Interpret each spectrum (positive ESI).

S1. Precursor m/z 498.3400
m/z: 81.070; Int: 3809 C6H9+
m/z: 95.086; Int: 3669 C7H11+
m/z: 107.086; Int: 3694 C8H11+
m/z: 108.048; Int: 10000
m/z: 109.101; Int: 4656 C8H13+
m/z: 119.086; Int: 3083 C9H11+
m/z: 121.101; Int: 3135
m/z: 133.101; Int: 2371 C10H13+
m/z: 145.101; Int: 2534 C11H13+
m/z: 147.117; Int: 2234 C11H15+
m/z: 157.101; Int: 2256 C12H13+
m/z: 159.117; Int: 3035 C12H15+
m/z: 391.262; Int: 2759
m/z: 398.307; Int: 3562 C26H40NO2+
m/z: 409.272; Int: 6914 C27H37O3+ (H11NO4 lost)
m/z: 416.316; Int: 2915 C26H42NO3+ (CH6O4 lost)
m/z: 427.283; Int: 8804 C27H39O4+ (H9NO3 lost)
m/z: 428.288; Int: 2805
m/z: 434.327; Int: 2198 C26H44NO4+ (CH2O2 + H2O lost)
m/z: 445.293; Int: 4231 C27H41O5+ (2 H2O + NH3 lost)
m/z: 462.304; Int: 2908
m/z: 463.304; Int: 2274 C27H43O6+ (H2O + NH3 lost)
Annotation: Best ion formula, uncertain: C27H48NO7+. A better scan would help confirm this. Estimated probability 0.64. It comes off at 203 s.

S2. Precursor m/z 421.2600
m/z: 81.070; Int: 2180 C6H9+
m/z: 93.070; Int: 3223 C7H9+
m/z: 95.086; Int: 2386 C7H11+
m/z: 105.070; Int: 2505 C8H9+
m/z: 107.085; Int: 2581 C8H11+
m/z: 121.065; Int: 1895 C8H9O+
m/z: 121.101; Int: 2023
m/z: 133.101; Int: 2170 C10H13+
m/z: 145.101; Int: 2135 C11H13+
m/z: 147.117; Int: 2024 C11H15+
m/z: 159.117; Int: 2041 C12H15+
m/z: 161.096; Int: 5151 C11H13O+
m/z: 205.122; Int: 2391 C13H17O2+
m/z: 207.138; Int: 4187 C13H19O2+
m/z: 234.149; Int: 4216
m/z: 349.215; Int: 4614 C24H29O2+ (H8O4 lost)
m/z: 367.226; Int: 7627 C24H31O3+ (3 H2O lost)
m/z: 385.237; Int: 10000 C24H33O4+ (2 H2O lost)
m/z: 386.240; Int: 2542
m/z: 403.248; Int: 8877 C24H35O5+ (H2O lost)
m/z: 404.250; Int: 2734
m/z: 421.261; Int: 7993 C24H37O6+ (precursor)
Annotation: Best ion formula, uncertain: C24H37O6+. Estimated probability 0.50. It comes off at 181 s.

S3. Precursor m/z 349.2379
m/z: 81.070; Int: 4134 C6H9+
m/z: 95.086; Int: 6125 C7H11+
m/z: 105.070; Int: 4208 C8H9+
m/z: 107.085; Int: 4920 C8H11+
m/z: 121.101; Int: 4166
m/z: 133.101; Int: 4134 C10H13+
m/z: 135.117; Int: 4157 C10H15+
m/z: 145.101; Int: 5780 C11H13+
m/z: 147.117; Int: 4367 C11H15+
m/z: 191.106; Int: 9764 C12H15O2+
m/z: 224.092; Int: 5342
m/z: 267.174; Int: 5265 C19H23O+ (C2H10O3 lost)
m/z: 267.210; Int: 7144 C20H27+ (CH6O4 lost)
m/z: 285.184; Int: 9227 C19H25O2+ (C2H8O2 lost)
m/z: 285.221; Int: 6760 C20H29O+ (CH2O2 + H2O lost)
m/z: 295.202; Int: 4511
m/z: 303.195; Int: 5166 C19H27O3+ (C2H6O lost)
m/z: 313.215; Int: 6863 C21H29O2+ (2 H2O lost)
m/z: 331.189; Int: 7853
m/z: 331.226; Int: 9649 C21H31O3+ (H2O lost)
m/z: 332.229; Int: 3942
m/z: 349.238; Int: 10000 C21H33O4+ (precursor)
Annotation: Tentatively Alfadolone, CC12CC(=O)C3C(CCC4CC(O)CCC43C)C1CCC2C(=O)CO or a related isomer (C21H32O4, [M+H]+). Estimated probability 0.62. It comes off at 187 s.
Chance of each structure: Alfadolone, CC12CC(=O)C3C(CCC4CC(O)CCC43C)C1CCC2C(=O)CO as [M+H]+ (0.45); CC(=O)C1CCC2C3CCC4CC(O)C(O)CC4(C)C3C(=O)CC12C as [M+H]+ (0.07); CC(=O)C1(O)CCC2C3CCC4CC(O)CCC4(C)C3C(=O)CC21C as [M+H]+ (0.06); CC12CCC(O)CC1CCC1C2C(O)CC2(C)C1CCC2(O)C(=O)CO as [M+H-H2O]+ (0.06); something else (0.36)

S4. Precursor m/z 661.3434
m/z: 72.081; Int: 2659 C4H10N+
m/z: 88.076; Int: 1654 C4H10NO+
m/z: 108.081; Int: 1935 C7H10N+
m/z: 126.091; Int: 3201 C7H12NO+
m/z: 135.117; Int: 1611 C10H15+
m/z: 137.060; Int: 10000 C8H9O2+
m/z: 164.071; Int: 2089 C9H10NO2+
m/z: 180.102; Int: 4202 C10H14NO2+
m/z: 186.112; Int: 1731 C9H16NO3+
m/z: 195.149; Int: 2693 C11H19N2O+
m/z: 202.050; Int: 1696 C11H8NO3+
m/z: 218.081; Int: 1609 C12H12NO3+
m/z: 235.133; Int: 3794 C14H19O3+
m/z: 236.092; Int: 8662 C12H14NO4+
m/z: 253.143; Int: 2700
m/z: 280.081; Int: 8086 C13H14NO6+
m/z: 289.154; Int: 2357 C16H21N2O3+
m/z: 303.170; Int: 6987 C17H23N2O3+
m/z: 333.144; Int: 5903 C17H21N2O5+
m/z: 458.228; Int: 2620 C24H32N3O6+
m/z: 518.250; Int: 3879 C26H36N3O8+
m/z: 536.260; Int: 1831 C26H38N3O9+
Annotation: Best ion formula, uncertain: C33H49N4O10+. Estimated probability 0.70. It comes off at 208 s.

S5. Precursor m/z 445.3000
m/z: 81.070; Int: 3333 C6H9+
m/z: 93.070; Int: 1576 C7H9+
m/z: 95.086; Int: 2917 C7H11+
m/z: 99.080; Int: 1724 C6H11O+
m/z: 107.086; Int: 1849 C8H11+
m/z: 109.101; Int: 2068 C8H13+
m/z: 113.096; Int: 3096 C7H13O+
m/z: 145.101; Int: 2135 C11H13+
m/z: 157.101; Int: 2219 C12H13+
m/z: 159.117; Int: 1870 C12H15+
m/z: 171.117; Int: 1409 C13H15+
m/z: 195.117; Int: 1335 C15H15+
m/z: 209.134; Int: 1400 C16H17+
m/z: 223.148; Int: 1456 C17H19+
m/z: 251.180; Int: 3030 C19H23+
m/z: 363.268; Int: 2749
m/z: 381.279; Int: 2306
m/z: 409.274; Int: 7178
m/z: 410.277; Int: 2367
m/z: 427.284; Int: 10000
m/z: 428.287; Int: 3145
m/z: 445.299; Int: 4187 C21H41N4O6+ (precursor)
Annotation: Best ion formula, uncertain: C21H41N4O6+. The call may need more than this one scan. Estimated probability 0.61. It comes off at 174 s.

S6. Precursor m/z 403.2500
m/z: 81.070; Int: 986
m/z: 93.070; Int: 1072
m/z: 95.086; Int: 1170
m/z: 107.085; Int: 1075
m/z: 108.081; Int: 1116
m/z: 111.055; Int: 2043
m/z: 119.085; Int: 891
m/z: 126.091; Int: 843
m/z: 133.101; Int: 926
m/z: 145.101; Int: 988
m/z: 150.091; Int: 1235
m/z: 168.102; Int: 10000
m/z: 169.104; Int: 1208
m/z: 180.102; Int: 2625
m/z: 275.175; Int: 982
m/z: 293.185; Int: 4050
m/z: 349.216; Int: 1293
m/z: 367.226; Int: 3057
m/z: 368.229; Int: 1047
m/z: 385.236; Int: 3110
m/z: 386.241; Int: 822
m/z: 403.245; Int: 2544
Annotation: Ion formula C24H35O5+; adduct and structure open. A better scan would help confirm this. Some main peaks are unassigned, so the spectrum may be mixed. It comes off at 187 s.

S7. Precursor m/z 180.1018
m/z: 56.965; Int: 507
m/z: 97.991; Int: 294
m/z: 105.034; Int: 144 C7H5O+ (C3H9NO lost)
m/z: 107.070; Int: 150
m/z: 110.096; Int: 192 C7H12N+ (C3H2O2 lost)
m/z: 111.968; Int: 1023
m/z: 116.002; Int: 181
m/z: 116.972; Int: 146
m/z: 119.085; Int: 141 C9H11+ (CH3NO2 lost)
m/z: 120.053; Int: 142
m/z: 120.081; Int: 878 C8H10N+ (C2H4O2 lost)
m/z: 121.065; Int: 190 C8H9O+ (C2H5NO lost)
m/z: 121.088; Int: 498
m/z: 121.101; Int: 246
m/z: 129.979; Int: 475
m/z: 136.112; Int: 286 C9H14N+ (CO2 lost)
m/z: 138.091; Int: 1320 C8H12NO+ (C2H2O lost)
m/z: 139.963; Int: 299
m/z: 155.975; Int: 161
m/z: 157.974; Int: 276
m/z: 162.091; Int: 436 C10H12NO+ (H2O lost)
m/z: 180.102; Int: 10000 C10H14NO2+ (precursor)
Annotation: Ion C10H14NO2+, likely [M+H]+ of C10H13NO2; structure open. A better scan would help confirm this. Estimated probability 0.73. It comes off at 184 s.

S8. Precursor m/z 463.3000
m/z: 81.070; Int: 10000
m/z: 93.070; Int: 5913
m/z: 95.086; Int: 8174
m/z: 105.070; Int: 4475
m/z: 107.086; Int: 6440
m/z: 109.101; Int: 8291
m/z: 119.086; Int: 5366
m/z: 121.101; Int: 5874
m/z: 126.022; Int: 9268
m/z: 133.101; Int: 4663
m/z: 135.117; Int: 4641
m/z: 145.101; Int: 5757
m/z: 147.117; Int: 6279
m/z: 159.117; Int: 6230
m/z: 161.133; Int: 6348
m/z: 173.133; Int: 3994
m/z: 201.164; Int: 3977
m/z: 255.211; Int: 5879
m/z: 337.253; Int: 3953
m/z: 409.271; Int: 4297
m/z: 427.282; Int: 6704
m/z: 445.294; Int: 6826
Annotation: By mass alone: 173.133 C13H17+, 161.133 C12H17+, 159.117 C12H15+, 147.117 C11H15+, 145.101 C11H13+, 135.117 C10H15+, 133.101 C10H13+, 119.086 C9H11+, 109.101 C8H13+, 107.086 C8H11+, 105.070 C8H9+, 95.086 C7H11+, 93.070 C7H9+, 81.070 C6H9+. It comes off at 211 s.

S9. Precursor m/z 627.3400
m/z: 124.075; Int: 2417 C7H10NO+
m/z: 126.091; Int: 4480 C7H12NO+
m/z: 150.091; Int: 5034 C9H12NO+
m/z: 166.086; Int: 6001 C9H12NO2+
m/z: 168.102; Int: 2971 C9H14NO2+
m/z: 180.102; Int: 8467 C10H14NO2+
m/z: 229.121; Int: 2510 C15H17O2+
m/z: 247.133; Int: 9487 C15H19O3+
m/z: 275.175; Int: 2737 C16H23N2O2+
m/z: 289.154; Int: 2844 C16H21N2O3+
m/z: 299.139; Int: 3958 C17H19N2O3+
m/z: 301.154; Int: 4834 C17H21N2O3+
m/z: 303.170; Int: 4844 C17H23N2O3+
m/z: 359.160; Int: 3967 C19H23N2O5+
m/z: 377.171; Int: 8604 C19H25N2O6+
m/z: 466.234; Int: 8887 C26H32N3O5+
m/z: 467.237; Int: 2922
m/z: 484.245; Int: 5015 C26H34N3O6+
m/z: 502.255; Int: 10000 C26H36N3O7+
m/z: 503.257; Int: 3528
m/z: 591.319; Int: 3916 C33H43N4O6+ (2 H2O lost)
m/z: 627.344; Int: 2729 C33H47N4O8+ (precursor)
Annotation: Ion C33H47N4O8+, likely [M+H]+ of C33H46N4O8; structure open. Likely class: Tetrapyrroles and derivatives. A better scan would help confirm this. Estimated probability 0.88. It comes off at 206 s.

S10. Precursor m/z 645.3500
m/z: 83.086; Int: 1978 C6H11+
m/z: 126.091; Int: 2961 C7H12NO+
m/z: 164.071; Int: 2544 C9H10NO2+
m/z: 180.102; Int: 4216 C10H14NO2+
m/z: 182.081; Int: 2546 C9H12NO3+
m/z: 196.097; Int: 1489 C10H14NO3+
m/z: 292.118; Int: 3896 C15H18NO5+
m/z: 299.140; Int: 1714 C17H19N2O3+
m/z: 303.169; Int: 3013 C17H23N2O3+
m/z: 324.107; Int: 1953 C15H18NO7+
m/z: 359.160; Int: 4180 C19H23N2O5+
m/z: 377.171; Int: 4890 C19H25N2O6+
m/z: 395.181; Int: 10000 C19H27N2O7+
m/z: 396.186; Int: 2245
m/z: 417.202; Int: 1879 C22H29N2O6+
m/z: 466.234; Int: 5381 C26H32N3O5+
m/z: 467.237; Int: 1729
m/z: 484.245; Int: 3381
m/z: 502.255; Int: 4436 C26H36N3O7+
m/z: 503.246; Int: 2600
m/z: 520.263; Int: 2250 C26H38N3O8+
m/z: 591.317; Int: 1975 C33H43N4O6+ (3 H2O lost)
Annotation: Best ion formula, uncertain: C33H49N4O9+. Another ion of the same compound would help confirm this. Estimated probability 0.84. It comes off at 200 s.

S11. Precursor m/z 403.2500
m/z: 81.070; Int: 3074 C6H9+
m/z: 83.086; Int: 1909 C6H11+
m/z: 93.070; Int: 2544 C7H9+
m/z: 95.085; Int: 3389 C7H11+
m/z: 105.070; Int: 2177 C8H9+
m/z: 107.085; Int: 3198 C8H11+
m/z: 119.085; Int: 2546 C9H11+
m/z: 121.101; Int: 2656
m/z: 127.087; Int: 2281
m/z: 133.101; Int: 2666 C10H13+
m/z: 145.101; Int: 3044 C11H13+
m/z: 147.117; Int: 2023 C11H15+
m/z: 157.101; Int: 2367 C12H13+
m/z: 159.117; Int: 2886 C12H15+
m/z: 171.117; Int: 1891 C13H15+
m/z: 238.182; Int: 1890
m/z: 339.234; Int: 2291 C23H31O2+ (CH2O2 + H2O lost)
m/z: 349.217; Int: 4883 C24H29O2+ (3 H2O lost)
m/z: 367.227; Int: 7593 C24H31O3+ (2 H2O lost)
m/z: 368.232; Int: 2312
m/z: 385.238; Int: 8799 C24H33O4+ (H2O lost)
m/z: 403.249; Int: 10000 C24H35O5+ (precursor)
Annotation: Ion C24H35O5+, likely [M+H]+ of C24H34O5; structure open. Estimated probability 0.86. It comes off at 177 s.
Chance of each structure for C24H34O5 [M+H]+: Gamabufotalin, CC12CCC(O)CC1CCC1C2C(O)CC2(C)C(c3ccc(=O)oc3)CCC12O (0.18); Telocinobufagin, CC12CCC(O)CC1(O)CCC1C2CCC2(C)C(c3ccc(=O)oc3)CCC12O (0.06); Bufogenin B, CC12CCC(O)CC1CCC1C2CCC2(C)C(c3ccc(=O)oc3)C(O)CC12O (0.04); 7beta-Hydroxybufalin, CC12CCC(O)CC1CC(O)C1C2CCC2(C)C(c3ccc(=O)oc3)CCC12O (0.04); 19-Hydroxybufalin, CC12CCC3C(CCC4CC(O)CCC43CO)C1(O)CCC2c1ccc(=O)oc1 (0.03); something else (0.65)

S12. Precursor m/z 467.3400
m/z: 81.070; Int: 2556 C6H9+
m/z: 83.086; Int: 1292 C6H11+
m/z: 95.086; Int: 2070 C7H11+
m/z: 99.081; Int: 1432 C6H11O+
m/z: 107.085; Int: 2351 C8H11+
m/z: 109.101; Int: 2233 C8H13+
m/z: 110.071; Int: 2971
m/z: 121.101; Int: 1549
m/z: 123.080; Int: 1542 C8H11O+
m/z: 125.096; Int: 1346 C8H13O+
m/z: 141.091; Int: 1530 C8H13O2+
m/z: 145.101; Int: 1555 C11H13+
m/z: 156.077; Int: 3650
m/z: 159.117; Int: 1616 C12H15+
m/z: 251.179; Int: 1667 C19H23+
m/z: 269.189; Int: 1274
m/z: 281.225; Int: 1748
m/z: 343.165; Int: 3135
m/z: 344.173; Int: 10000
m/z: 377.284; Int: 1887 C27H37O+ (H10O5 lost)
m/z: 395.295; Int: 3052 C27H39O2+ (H8O4 lost)
m/z: 413.306; Int: 3628 C27H41O3+ (3 H2O lost)
Annotation: Ion C27H47O6+, likely [M+H]+ of C27H46O6; structure open. Likely class: Steroids and steroid derivatives. A better scan would help confirm this. Estimated probability 0.79. It comes off at 182 s.

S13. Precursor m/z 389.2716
m/z: 55.055; Int: 2157 C4H7+
m/z: 81.070; Int: 3210 C6H9+
m/z: 93.070; Int: 2039 C7H9+
m/z: 95.086; Int: 2944 C7H11+
m/z: 107.085; Int: 3022 C8H11+
m/z: 109.101; Int: 2290 C8H13+
m/z: 119.086; Int: 2537 C9H11+
m/z: 121.101; Int: 2184
m/z: 126.092; Int: 2267
m/z: 131.085; Int: 1859 C10H11+
m/z: 133.101; Int: 2301 C10H13+
m/z: 145.101; Int: 2759 C11H13+
m/z: 147.117; Int: 2996 C11H15+
m/z: 157.101; Int: 2437 C12H13+
m/z: 159.117; Int: 2463 C12H15+
m/z: 185.133; Int: 1873 C14H17+
m/z: 211.149; Int: 2539 C16H19+
m/z: 335.236; Int: 3389 C24H31O+ (3 H2O lost)
m/z: 353.248; Int: 10000 C24H33O2+ (2 H2O lost)
m/z: 354.250; Int: 2646
m/z: 371.186; Int: 2297
m/z: 371.259; Int: 6660 C24H35O3+ (H2O lost)
Annotation: Likely CC(CCC(=O)O)C1CCC2C3C(O)C(O)C4CC(O)CCC4(C)C3CC(O)C12C or a close isomer (C24H40O6, [M+H-2H2O]+). Likely class: Steroids and steroid derivatives. Estimated probability 0.80. It comes off at 179 s.
Chance of each structure: 3beta,7alpha,12alpha-Trihydroxychol-5-en-24-oic Acid, CC(CCC(=O)O)C1CCC2C3C(O)C=C4CC(O)CCC4(C)C3CC(O)C12C as [M+H-H2O]+ (0.11); CC(CCC(=O)O)C1CCC2C3C(O)C(O)C4CC(O)CCC4(C)C3CC(O)C12C as [M+H-2H2O]+ (0.05); CC(CCC(=O)O)C1CCC2C3C(=O)C(O)C4CC(O)CCC4(C)C3CCC12C as [M+H-H2O]+ (0.04); something else (0.80)

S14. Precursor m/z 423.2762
m/z: 81.070; Int: 3298 C6H9+
m/z: 93.070; Int: 3135 C7H9+
m/z: 95.085; Int: 3347 C7H11+
m/z: 107.085; Int: 2817 C8H11+
m/z: 109.101; Int: 2473 C8H13+
m/z: 133.101; Int: 2441 C10H13+
m/z: 145.101; Int: 2917 C11H13+
m/z: 147.117; Int: 2673 C11H15+
m/z: 157.101; Int: 2607 C12H13+
m/z: 159.117; Int: 3108 C12H15+
m/z: 164.071; Int: 4287
m/z: 182.081; Int: 4961
m/z: 323.235; Int: 3086 C23H31O+
m/z: 341.248; Int: 2808 C23H33O2+ (CH6O4 lost)
m/z: 351.232; Int: 6982 C24H31O2+ (H8O4 lost)
m/z: 352.235; Int: 2600
m/z: 368.229; Int: 3086
m/z: 369.242; Int: 10000 C24H33O3+ (3 H2O lost)
m/z: 370.246; Int: 2479
m/z: 386.238; Int: 3091
m/z: 387.253; Int: 6841 C24H35O4+ (2 H2O lost)
m/z: 405.266; Int: 3005 C24H37O5+ (H2O lost)
Annotation: Best ion formula, uncertain: C24H39O6+. Likely class: Steroids and steroid derivatives. Estimated probability 0.53. It comes off at 192 s.

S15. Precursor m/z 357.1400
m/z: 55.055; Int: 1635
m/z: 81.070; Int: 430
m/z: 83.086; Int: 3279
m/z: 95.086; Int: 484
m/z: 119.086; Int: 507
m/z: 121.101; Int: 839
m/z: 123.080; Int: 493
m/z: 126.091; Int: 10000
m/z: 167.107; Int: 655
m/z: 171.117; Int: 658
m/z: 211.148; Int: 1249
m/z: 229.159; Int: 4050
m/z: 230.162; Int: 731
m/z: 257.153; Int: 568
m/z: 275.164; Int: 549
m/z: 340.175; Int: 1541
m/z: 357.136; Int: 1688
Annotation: By mass alone: 171.117 C13H15+, 119.086 C9H11+, 83.086 C6H11+, 55.055 C4H7+. It comes off at 170 s.

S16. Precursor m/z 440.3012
m/z: 81.070; Int: 1954 C6H9+
m/z: 93.070; Int: 1675 C7H9+
m/z: 95.086; Int: 1952 C7H11+
m/z: 107.086; Int: 1566 C8H11+
m/z: 109.101; Int: 1464 C8H13+
m/z: 121.101; Int: 1541
m/z: 133.101; Int: 1362 C10H13+
m/z: 145.028; Int: 1925 C9H5O2+
m/z: 145.101; Int: 1263 C11H13+
m/z: 147.117; Int: 1738 C11H15+
m/z: 157.101; Int: 2299 C12H13+
m/z: 159.117; Int: 1371 C12H15+
m/z: 175.112; Int: 1431 C12H15O+
m/z: 177.055; Int: 10000 C10H9O3+
m/z: 265.154; Int: 3152
m/z: 333.222; Int: 1244
m/z: 351.232; Int: 3987 C24H31O2+ (H11NO4 lost)
m/z: 368.230; Int: 1448
m/z: 369.243; Int: 6113 C24H33O3+ (H9NO3 lost)
m/z: 370.246; Int: 1538
m/z: 387.253; Int: 4565 C24H35O4+ (2 H2O + NH3 lost)
m/z: 405.265; Int: 1521 C24H37O5+ (H2O + NH3 lost)
Annotation: Ion C24H42NO6+, likely [M+NH4]+ of C24H38O6; structure open. A better scan would help confirm this. Estimated probability 0.84. It comes off at 193 s.

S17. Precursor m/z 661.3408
m/z: 88.076; Int: 4150 C4H10NO+
m/z: 89.060; Int: 4500 C4H9O2+
m/z: 126.091; Int: 8047 C7H12NO+
m/z: 138.091; Int: 3198 C8H12NO+
m/z: 164.070; Int: 4084 C9H10NO2+
m/z: 166.086; Int: 7173 C9H12NO2+
m/z: 180.102; Int: 10000 C10H14NO2+
m/z: 182.081; Int: 3621 C9H12NO3+
m/z: 194.081; Int: 3325 C10H12NO3+
m/z: 206.082; Int: 4456 C11H12NO3+
m/z: 236.092; Int: 5132 C12H14NO4+
m/z: 266.102; Int: 5039 C13H16NO5+
m/z: 289.154; Int: 5894 C16H21N2O3+
m/z: 303.169; Int: 8984 C17H23N2O3+
m/z: 305.185; Int: 3547 C17H25N2O3+
m/z: 308.112; Int: 3540 C15H18NO6+
m/z: 331.164; Int: 5264 C18H23N2O4+
m/z: 333.146; Int: 3464 C17H21N2O5+
m/z: 411.175; Int: 7803 C19H27N2O8+
m/z: 433.198; Int: 5928 C22H29N2O7+
m/z: 500.239; Int: 4600 C26H34N3O7+
m/z: 518.250; Int: 3784
Annotation: Best ion formula, uncertain: C33H49N4O10+. Estimated probability 0.70. It comes off at 198 s.

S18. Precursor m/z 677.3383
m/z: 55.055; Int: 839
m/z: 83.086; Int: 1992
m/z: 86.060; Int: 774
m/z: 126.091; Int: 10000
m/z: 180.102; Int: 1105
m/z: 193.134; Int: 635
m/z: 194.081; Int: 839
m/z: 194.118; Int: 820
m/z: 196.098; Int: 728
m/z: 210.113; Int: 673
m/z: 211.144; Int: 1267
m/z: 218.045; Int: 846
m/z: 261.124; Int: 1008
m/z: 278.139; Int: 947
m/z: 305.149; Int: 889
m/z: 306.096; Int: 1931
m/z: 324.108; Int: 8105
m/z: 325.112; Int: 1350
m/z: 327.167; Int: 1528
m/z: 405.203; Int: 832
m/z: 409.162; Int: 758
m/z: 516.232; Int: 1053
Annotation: Candidate ion formulas, none certain: C33H49N4O11+ (score 0.13, explains 100%). By mass alone: 86.060 C4H8NO+, 83.086 C6H11+, 55.055 C4H7+. It comes off at 205 s.

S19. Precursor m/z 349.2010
m/z: 81.070; Int: 2498 C6H9+
m/z: 83.086; Int: 1819 C6H11+
m/z: 95.086; Int: 2686 C7H11+
m/z: 107.086; Int: 2363 C8H11+
m/z: 109.101; Int: 3855 C8H13+
m/z: 119.085; Int: 2047 C9H11+
m/z: 121.101; Int: 1628
m/z: 126.091; Int: 2065
m/z: 133.101; Int: 1929 C10H13+
m/z: 145.101; Int: 1952 C11H13+
m/z: 164.107; Int: 2422
m/z: 166.086; Int: 2339
m/z: 180.102; Int: 6118
m/z: 225.164; Int: 2629 C17H21+
m/z: 243.174; Int: 2864 C17H23O+
m/z: 267.174; Int: 3049 C19H23O+ (CH6O4 lost)
m/z: 269.190; Int: 1971 C19H25O+ (CH4O4 lost)
m/z: 285.184; Int: 7129 C19H25O2+ (CH2O2 + H2O lost)
m/z: 289.179; Int: 5142 C18H25O3+ (C2H4O2 lost)
m/z: 303.194; Int: 4985 C19H27O3+ (CH2O2 lost)
m/z: 331.188; Int: 5059
m/z: 349.199; Int: 10000 C20H29O5+ (precursor)
Annotation: Ion C20H29O5+, likely [M+H]+ of C20H28O5; structure open. Estimated probability 0.83. It comes off at 201 s.

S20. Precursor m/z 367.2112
m/z: 81.070; Int: 1080 C6H9+
m/z: 95.086; Int: 1604 C7H11+
m/z: 107.086; Int: 1118 C8H11+
m/z: 108.081; Int: 1248
m/z: 109.101; Int: 1185 C8H13+
m/z: 119.086; Int: 1075 C9H11+
m/z: 126.091; Int: 1121
m/z: 166.086; Int: 1005
m/z: 168.102; Int: 5386
m/z: 180.102; Int: 2311
m/z: 197.062; Int: 1422
m/z: 225.164; Int: 1775 C17H21+
m/z: 243.174; Int: 3394 C17H23O+
m/z: 277.020; Int: 1456
m/z: 285.185; Int: 1108 C19H25O2+ (CH6O4 lost)
m/z: 289.179; Int: 7725 C18H25O3+ (C2H6O3 lost)
m/z: 290.182; Int: 1768
m/z: 305.185; Int: 1687
m/z: 322.212; Int: 2212 C19H30O4+•
m/z: 331.190; Int: 1227 C20H27O4+ (2 H2O lost)
m/z: 349.200; Int: 2793 C20H29O5+ (H2O lost)
m/z: 367.210; Int: 10000 C20H31O6+ (precursor)
Annotation: Ion C20H31O6+, likely [M+H]+ of C20H30O6; structure open. A better scan would help confirm this. Estimated probability 0.79. It comes off at 170 s.

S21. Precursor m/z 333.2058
m/z: 81.070; Int: 2252 C6H9+
m/z: 95.085; Int: 2886 C7H11+
m/z: 107.086; Int: 3538 C8H11+
m/z: 109.101; Int: 2573 C8H13+
m/z: 119.085; Int: 2292 C9H11+
m/z: 121.101; Int: 2366
m/z: 130.065; Int: 9922
m/z: 133.101; Int: 2490 C10H13+
m/z: 144.081; Int: 2181
m/z: 145.101; Int: 2238 C11H13+
m/z: 147.117; Int: 2546 C11H15+
m/z: 149.096; Int: 3560 C10H13O+
m/z: 227.143; Int: 1816 C16H19O+
m/z: 251.180; Int: 1761 C19H23+ (CH6O4 lost)
m/z: 255.113; Int: 10000
m/z: 269.190; Int: 5654 C19H25O+ (CH2O2 + H2O lost)
m/z: 287.200; Int: 3157 C19H27O2+ (CH2O2 lost)
m/z: 297.221; Int: 2793
m/z: 301.118; Int: 4966
m/z: 315.195; Int: 3572 C20H27O3+ (H2O lost)
m/z: 315.232; Int: 3005
m/z: 333.206; Int: 6230 C20H29O4+ (precursor)
Annotation: Best ion formula, uncertain: C20H29O4+. Estimated probability 0.76. It comes off at 176 s.

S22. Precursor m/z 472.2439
m/z: 55.055; Int: 758 C4H7+
m/z: 81.070; Int: 796 C6H9+
m/z: 83.086; Int: 1405 C6H11+
m/z: 95.086; Int: 770 C7H11+
m/z: 107.086; Int: 795 C8H11+
m/z: 109.101; Int: 952 C8H13+
m/z: 121.101; Int: 962
m/z: 123.117; Int: 1394 C9H15+
m/z: 126.091; Int: 1479 C7H12NO+
m/z: 133.101; Int: 615 C10H13+
m/z: 147.117; Int: 631 C11H15+
m/z: 180.102; Int: 1910 C10H14NO2+
m/z: 269.128; Int: 1321 C16H17N2O2+
m/z: 287.139; Int: 6094 C16H19N2O3+
m/z: 288.142; Int: 1068
m/z: 329.149; Int: 2081 C18H21N2O4+
m/z: 330.130; Int: 1252
m/z: 346.151; Int: 1003 C18H22N2O5+•
m/z: 347.160; Int: 5356 C18H23N2O5+
m/z: 348.164; Int: 1088
m/z: 412.223; Int: 1443 C23H30N3O4+ (C2H4O2 lost)
m/z: 472.244; Int: 10000 C25H34N3O6+ (precursor)
Annotation: Best ion formula, uncertain: C25H34N3O6+. Estimated probability 0.59. It comes off at 208 s.

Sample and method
Organism: Rattus norvegicus
MS platform: Q Exactive
Run details: material: feces
Study: ONR RatStudy
